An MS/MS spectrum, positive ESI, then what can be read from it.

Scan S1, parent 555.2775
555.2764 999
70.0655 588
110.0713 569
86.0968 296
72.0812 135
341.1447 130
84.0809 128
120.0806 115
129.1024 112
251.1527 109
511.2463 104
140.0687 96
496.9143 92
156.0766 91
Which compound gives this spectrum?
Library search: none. No confident formula. By mass alone: 156.0766 C6H10N3O2+, 120.0806 C8H10N+, 110.0713 C5H8N3+, 86.0968 C5H12N+, 84.0809 C5H10N+, 72.0812 C4H10N+, 70.0655 C4H8N+. Possible markers: 120.0806 (phenylalanine immonium), 110.0713 (histidine immonium), 86.0968 (leucine or isoleucine immonium). Eluted at 0.9 min.

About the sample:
Source: Mus musculus
Acquired on: Q Exactive
Study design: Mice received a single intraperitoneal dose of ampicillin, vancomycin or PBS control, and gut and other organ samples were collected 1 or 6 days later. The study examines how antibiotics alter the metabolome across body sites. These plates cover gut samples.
Material: duodenum
Extract: methanol-water (1:1)
Method: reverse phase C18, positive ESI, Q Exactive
Title: ABX 3D Mouse Plates 1-16
Tags: 3DMouse
Repository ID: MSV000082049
